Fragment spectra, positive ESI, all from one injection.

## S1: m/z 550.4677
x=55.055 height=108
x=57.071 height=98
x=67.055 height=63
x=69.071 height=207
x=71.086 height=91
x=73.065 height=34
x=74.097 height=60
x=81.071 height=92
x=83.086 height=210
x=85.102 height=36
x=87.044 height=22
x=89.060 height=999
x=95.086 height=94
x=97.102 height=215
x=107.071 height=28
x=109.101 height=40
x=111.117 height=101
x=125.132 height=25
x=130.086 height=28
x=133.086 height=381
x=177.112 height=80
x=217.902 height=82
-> Tentatively CCCCCCCCC=CCCCCCCCCOCCOCCOCCOCCOCCOCCO or a related isomer (C30H60O7, [M+NH4]+). (p = 0.63). Eluted at 683 s.
Peak formulas, by exact mass: 111.117 C8H15+ | 97.102 C7H13+ | 95.086 C7H11+ | 83.086 C6H11+ | 81.071 C6H9+ | 71.086 C5H11+ | 69.071 C5H9+ | 67.055 C5H7+ | 57.071 C4H9+ | 55.055 C4H7+
Structure candidates for C30H60O7 [M+NH4]+, most likely first: CCCCCCCCC=CCCCCCCCCOCCOCCOCCOCCOCCOCCO 63% | other 37%

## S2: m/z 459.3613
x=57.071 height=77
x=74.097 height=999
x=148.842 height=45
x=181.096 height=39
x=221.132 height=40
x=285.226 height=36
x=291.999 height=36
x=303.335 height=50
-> Small ions: 74.097 C4H12N+. Candidate ion formulas, none certain: C25H51N2O3S+, score 0.10. Eluted at 684 s.

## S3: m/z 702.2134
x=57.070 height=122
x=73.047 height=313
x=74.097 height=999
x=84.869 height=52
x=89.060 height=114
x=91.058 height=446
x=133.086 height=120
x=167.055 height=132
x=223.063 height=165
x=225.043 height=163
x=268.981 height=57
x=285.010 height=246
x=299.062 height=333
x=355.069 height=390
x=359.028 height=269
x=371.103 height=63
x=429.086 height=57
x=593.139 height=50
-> Reads as siloxane background ion. (p = 0.95). Eluted at 688 s.

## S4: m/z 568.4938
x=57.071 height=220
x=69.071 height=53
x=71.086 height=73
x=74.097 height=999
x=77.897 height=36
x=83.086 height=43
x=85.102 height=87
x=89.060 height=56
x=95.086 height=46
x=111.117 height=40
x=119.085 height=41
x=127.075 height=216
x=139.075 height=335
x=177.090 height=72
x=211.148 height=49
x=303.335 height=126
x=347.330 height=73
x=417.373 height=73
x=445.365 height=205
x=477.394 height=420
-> Candidate ion formulas, none certain: C34H66NO5+, score 0.73. Under C34H66NO5+: assigned ions: 211.148 C16H19+, 139.075 C8H11O2+, 127.075 C7H11O2+, 119.085 C9H11+, 111.117 C8H15+, 95.086 C7H11+, 85.102 C6H13+, 83.086 C6H11+, 71.086 C5H11+, 69.071 C5H9+, 57.071 C4H9+. Eluted at 689 s.

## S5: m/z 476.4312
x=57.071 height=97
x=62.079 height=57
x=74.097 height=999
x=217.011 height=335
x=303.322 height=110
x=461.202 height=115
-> Ion formula probably C27H58NO5+. A better scan would help confirm this. (p = 0.70). Eluted at 691 s.
Peak formulas, by exact mass: 57.071 C4H9+

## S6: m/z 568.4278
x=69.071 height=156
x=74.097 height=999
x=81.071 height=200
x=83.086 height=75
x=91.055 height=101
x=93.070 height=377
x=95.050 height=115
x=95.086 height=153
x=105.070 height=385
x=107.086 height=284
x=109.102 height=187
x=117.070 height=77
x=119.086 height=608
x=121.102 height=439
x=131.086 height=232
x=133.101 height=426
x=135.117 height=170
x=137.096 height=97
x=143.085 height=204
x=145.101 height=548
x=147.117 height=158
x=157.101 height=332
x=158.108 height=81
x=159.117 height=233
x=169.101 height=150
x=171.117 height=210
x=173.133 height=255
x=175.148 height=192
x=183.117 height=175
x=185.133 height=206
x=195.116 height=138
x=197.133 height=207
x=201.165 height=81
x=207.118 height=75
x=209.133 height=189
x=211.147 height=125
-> Small ions: 173.133 C13H17+, 171.117 C13H15+, 159.117 C12H15+, 147.117 C11H15+, 143.085 C11H11+, 131.086 C10H11+, 121.102 C9H13+, 119.086 C9H11+, 117.070 C9H9+, 109.102 C8H13+, 107.086 C8H11+, 105.070 C8H9+, 95.050 C6H7O+, 93.070 C7H9+, 91.055 C7H7+, 83.086 C6H11+, 81.071 C6H9+, 74.097 C4H12N+, 69.071 C5H9+. Eluted at 691 s.

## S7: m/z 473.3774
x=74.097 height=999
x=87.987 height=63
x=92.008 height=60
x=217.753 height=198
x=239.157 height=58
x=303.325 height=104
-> Small ions: 74.097 C4H12N+. Candidate ion formulas, none certain: C26H53N2O3S+, score 0.11. Eluted at 692 s.

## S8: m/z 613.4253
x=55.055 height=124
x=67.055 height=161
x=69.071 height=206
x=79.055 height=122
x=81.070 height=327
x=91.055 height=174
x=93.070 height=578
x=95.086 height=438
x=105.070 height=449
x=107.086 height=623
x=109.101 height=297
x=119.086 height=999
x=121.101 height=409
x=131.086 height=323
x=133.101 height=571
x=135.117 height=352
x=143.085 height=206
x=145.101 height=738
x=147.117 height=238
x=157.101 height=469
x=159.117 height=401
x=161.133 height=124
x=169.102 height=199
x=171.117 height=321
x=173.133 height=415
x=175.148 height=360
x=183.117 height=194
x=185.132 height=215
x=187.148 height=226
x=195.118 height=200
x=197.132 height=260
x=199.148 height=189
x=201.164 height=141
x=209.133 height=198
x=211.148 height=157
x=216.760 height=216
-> Ion formula probably C41H57O4+. (p = 0.72). Eluted at 693 s.
Peak formulas, by exact mass: 211.148 C16H19+ | 209.133 C16H17+ | 201.164 C15H21+ | 199.148 C15H19+ | 197.132 C15H17+ | 195.118 C15H15+ | 187.148 C14H19+ | 185.132 C14H17+ | 183.117 C14H15+ | 175.148 C13H19+ | 173.133 C13H17+ | 171.117 C13H15+ | 169.102 C13H13+ | 161.133 C12H17+ | 159.117 C12H15+ | 157.101 C12H13+ | 147.117 C11H15+ | 145.101 C11H13+ | 143.085 C11H11+ | 135.117 C10H15+ | 133.101 C10H13+ | 131.086 C10H11+ | 121.101 C9H13+ | 119.086 C9H11+ | 109.101 C8H13+ | 107.086 C8H11+ | 105.070 C8H9+ | 95.086 C7H11+ | 93.070 C7H9+ | 91.055 C7H7+ | 81.070 C6H9+ | 79.055 C6H7+ | 69.071 C5H9+ | 67.055 C5H7+ | 55.055 C4H7+

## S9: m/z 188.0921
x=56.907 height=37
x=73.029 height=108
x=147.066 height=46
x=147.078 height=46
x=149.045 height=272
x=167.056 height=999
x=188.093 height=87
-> Reads as siloxane background ion. (p = 0.95). Eluted at 694 s.

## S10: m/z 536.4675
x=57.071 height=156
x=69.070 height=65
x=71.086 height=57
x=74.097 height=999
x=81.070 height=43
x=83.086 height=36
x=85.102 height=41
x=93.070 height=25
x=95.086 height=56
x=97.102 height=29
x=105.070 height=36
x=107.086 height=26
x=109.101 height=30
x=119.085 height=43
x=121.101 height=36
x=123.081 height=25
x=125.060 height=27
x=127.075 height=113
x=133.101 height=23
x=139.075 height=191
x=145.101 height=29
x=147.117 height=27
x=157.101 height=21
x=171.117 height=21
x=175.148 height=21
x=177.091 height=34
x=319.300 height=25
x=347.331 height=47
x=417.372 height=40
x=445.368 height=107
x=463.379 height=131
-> Ion formula probably C33H62NO4+. (p = 0.60). Eluted at 697 s.
Peak formulas, by exact mass: 463.379 C29H51O4+ loss of C4H11N | 347.331 C24H43O+ | 139.075 C8H11O2+ | 127.075 C7H11O2+ | 119.085 C9H11+ | 95.086 C7H11+ | 85.102 C6H13+ | 81.070 C6H9+ | 71.086 C5H11+ | 69.070 C5H9+ | 57.071 C4H9+

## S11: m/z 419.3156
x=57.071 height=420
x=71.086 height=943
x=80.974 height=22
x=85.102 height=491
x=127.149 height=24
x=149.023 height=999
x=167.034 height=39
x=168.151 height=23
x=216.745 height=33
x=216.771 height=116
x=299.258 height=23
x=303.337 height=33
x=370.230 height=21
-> Likely formula C26H42O4 ([M+H]+, ion C26H43O4+). (p = 0.97). Eluted at 701 s.
Peak formulas, by exact mass: 149.023 C8H5O3+ | 85.102 C6H13+ | 71.086 C5H11+ | 57.071 C4H9+
Structure candidates for C26H42O4 [M+H]+, most likely first: Diisononyl phthalate, CC(C)CCCCCCOC(=O)c1ccccc1C(=O)OCCCCCCC(C)C 30% | Bis(3,5,5-trimethylhexyl) phthalate, CC(CCOC(=O)c1ccccc1C(=O)OCCC(C)CC(C)(C)C)CC(C)(C)C 5% | bis(2,4-dimethylheptyl) benzene-1,2-dicarboxylate, CCCC(C)CC(C)COC(=O)c1ccccc1C(=O)OCC(C)CC(C)CCC 3% | other 62%

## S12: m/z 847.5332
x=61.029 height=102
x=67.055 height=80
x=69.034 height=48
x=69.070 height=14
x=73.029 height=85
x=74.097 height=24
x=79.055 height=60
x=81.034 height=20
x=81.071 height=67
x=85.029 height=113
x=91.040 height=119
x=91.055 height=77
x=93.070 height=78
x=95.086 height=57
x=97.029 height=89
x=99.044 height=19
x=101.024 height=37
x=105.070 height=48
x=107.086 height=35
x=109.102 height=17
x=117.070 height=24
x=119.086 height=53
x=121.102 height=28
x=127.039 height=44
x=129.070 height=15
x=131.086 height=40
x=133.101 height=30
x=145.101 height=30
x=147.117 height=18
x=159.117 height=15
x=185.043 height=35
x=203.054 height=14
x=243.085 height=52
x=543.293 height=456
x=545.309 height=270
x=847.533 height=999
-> Small ions: 133.101 C10H13+, 131.086 C10H11+, 127.039 C6H7O3+, 121.102 C9H13+, 119.086 C9H11+, 117.070 C9H9+, 107.086 C8H11+, 105.070 C8H9+, 101.024 C4H5O3+, 97.029 C5H5O2+, 95.086 C7H11+, 93.070 C7H9+, 91.055 C7H7+, 91.040 C3H7O3+, 85.029 C4H5O2+, 81.071 C6H9+, 79.055 C6H7+, 74.097 C4H12N+, 73.029 C3H5O2+, 69.034 C4H5O+. Eluted at 702 s.

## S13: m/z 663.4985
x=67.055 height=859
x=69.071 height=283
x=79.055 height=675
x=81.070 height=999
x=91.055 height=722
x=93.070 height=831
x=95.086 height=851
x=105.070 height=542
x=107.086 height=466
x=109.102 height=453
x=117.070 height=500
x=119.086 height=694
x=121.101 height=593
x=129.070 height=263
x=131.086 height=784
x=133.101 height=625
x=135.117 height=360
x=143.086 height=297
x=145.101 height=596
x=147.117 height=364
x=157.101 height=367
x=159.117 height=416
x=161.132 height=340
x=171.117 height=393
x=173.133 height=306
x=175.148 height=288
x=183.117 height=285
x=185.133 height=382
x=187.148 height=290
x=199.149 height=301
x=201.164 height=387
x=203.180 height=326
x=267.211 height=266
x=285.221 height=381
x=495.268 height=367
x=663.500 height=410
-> Ion formula probably C43H67O5+. Eluted at 702 s.
Peak formulas, by exact mass: 663.500 precursor | 285.221 C20H29O+ | 267.211 C20H27+ | 203.180 C15H23+ | 201.164 C15H21+ | 199.149 C15H19+ | 187.148 C14H19+ | 185.133 C14H17+ | 183.117 C14H15+ | 175.148 C13H19+ | 173.133 C13H17+ | 171.117 C13H15+ | 161.132 C12H17+ | 159.117 C12H15+ | 157.101 C12H13+ | 147.117 C11H15+ | 145.101 C11H13+ | 143.086 C11H11+ | 135.117 C10H15+ | 133.101 C10H13+ | 131.086 C10H11+ | 129.070 C10H9+ | 121.101 C9H13+ | 119.086 C9H11+ | 117.070 C9H9+ | 109.102 C8H13+ | 107.086 C8H11+ | 105.070 C8H9+ | 95.086 C7H11+ | 93.070 C7H9+ | 91.055 C7H7+ | 81.070 C6H9+ | 79.055 C6H7+ | 69.071 C5H9+ | 67.055 C5H7+

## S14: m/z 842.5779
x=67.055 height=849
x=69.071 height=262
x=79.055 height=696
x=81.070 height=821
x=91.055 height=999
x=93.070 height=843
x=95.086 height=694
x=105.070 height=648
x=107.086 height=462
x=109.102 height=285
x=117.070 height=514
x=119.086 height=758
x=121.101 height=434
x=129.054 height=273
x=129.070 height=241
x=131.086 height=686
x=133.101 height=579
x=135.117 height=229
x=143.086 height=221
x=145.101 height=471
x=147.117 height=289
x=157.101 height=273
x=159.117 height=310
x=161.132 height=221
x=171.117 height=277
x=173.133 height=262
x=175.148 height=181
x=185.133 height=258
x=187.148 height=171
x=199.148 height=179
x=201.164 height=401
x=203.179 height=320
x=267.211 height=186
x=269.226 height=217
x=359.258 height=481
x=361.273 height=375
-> Small ions: 173.133 C13H17+, 171.117 C13H15+, 159.117 C12H15+, 157.101 C12H13+, 147.117 C11H15+, 145.101 C11H13+, 143.086 C11H11+, 135.117 C10H15+, 133.101 C10H13+, 131.086 C10H11+, 121.101 C9H13+, 119.086 C9H11+, 117.070 C9H9+, 109.102 C8H13+, 107.086 C8H11+, 105.070 C8H9+, 95.086 C7H11+, 93.070 C7H9+, 91.055 C7H7+, 81.070 C6H9+, 79.055 C6H7+, 69.071 C5H9+, 67.055 C5H7+. Eluted at 702 s.

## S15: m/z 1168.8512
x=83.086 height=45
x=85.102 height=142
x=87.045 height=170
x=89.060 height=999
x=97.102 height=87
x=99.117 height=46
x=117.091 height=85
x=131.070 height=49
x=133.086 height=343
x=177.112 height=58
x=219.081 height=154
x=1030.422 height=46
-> Tentatively CCCCCCCCCCCCCCCCCCOCCOCCOCCOCCOCCOCCOCCOCCOCCOCCOCCOCCOCCOCCOCCOCCOCCOCCOCCOCCO or a related isomer (C58H118O21, [M+NH4]+). (p = 0.52). Eluted at 702 s.
Peak formulas, by exact mass: 219.081 C16H11O+ | 177.112 C8H17O4+ | 133.086 C6H13O3+ | 131.070 C6H11O3+ | 117.091 C6H13O2+ | 99.117 C7H15+ | 97.102 C7H13+ | 89.060 C4H9O2+ | 87.045 C4H7O2+ | 85.102 C6H13+ | 83.086 C6H11+
Structure candidates for C58H118O21 [M+NH4]+, most likely first: CCCCCCCCCCCCCCCCCCOCCOCCOCCOCCOCCOCCOCCOCCOCCOCCOCCOCCOCCOCCOCCOCCOCCOCCOCCOCCO 52% | other 48%

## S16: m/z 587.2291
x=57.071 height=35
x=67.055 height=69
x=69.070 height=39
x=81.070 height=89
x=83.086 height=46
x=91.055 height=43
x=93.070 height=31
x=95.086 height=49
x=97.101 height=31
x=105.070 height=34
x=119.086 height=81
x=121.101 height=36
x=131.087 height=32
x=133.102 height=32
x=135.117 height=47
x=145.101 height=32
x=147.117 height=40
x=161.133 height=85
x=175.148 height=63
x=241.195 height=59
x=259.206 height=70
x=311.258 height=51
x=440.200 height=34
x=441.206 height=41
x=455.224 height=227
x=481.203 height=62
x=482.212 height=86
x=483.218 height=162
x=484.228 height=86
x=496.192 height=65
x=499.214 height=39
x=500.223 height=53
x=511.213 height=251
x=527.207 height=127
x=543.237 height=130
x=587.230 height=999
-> Ion formula probably C35H31N4O5+. A better scan would help confirm this. (p = 0.73). Eluted at 703 s.
Peak formulas, by exact mass: 587.230 precursor | 511.213 C33H27N4O2+ loss of C2H4O3 | 500.223 C34H30NO3+ loss of CHN3O2 | 499.214 C32H27N4O2+ loss of C3H4O3 | 496.192 C34H26NO3+ loss of CH5N3O2 | 484.228 C34H30NO2+ | 441.206 C27H27N3O3+• | 175.148 C13H19+ | 161.133 C12H17+ | 147.117 C11H15+ | 145.101 C11H13+ | 135.117 C10H15+ | 133.102 C10H13+ | 131.087 C10H11+ | 121.101 C9H13+ | 119.086 C9H11+ | 105.070 C8H9+ | 97.101 C7H13+ | 95.086 C7H11+ | 93.070 C7H9+ | 91.055 C7H7+ | 83.086 C6H11+ | 81.070 C6H9+ | 69.070 C5H9+ | 67.055 C5H7+ | 57.071 C4H9+
Structure candidates for C35H30N4O5 [M+H]+, most likely first: C=CC1=C(C)c2cc3[nH]c(c(C=CC(=O)O)c3C)c3c4nc(cc5[nH]c(cc1n2)c(C)c5C=C)C(C)=C4C(=O)C3C(=O)OC 27% | other 73%

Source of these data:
Organism: Alaria esculenta
MS platform: Q Exactive HF
Preparation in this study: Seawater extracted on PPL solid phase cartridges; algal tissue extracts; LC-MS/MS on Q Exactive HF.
Setting: kelp forest site 2
Material: algal tissue extract
Study: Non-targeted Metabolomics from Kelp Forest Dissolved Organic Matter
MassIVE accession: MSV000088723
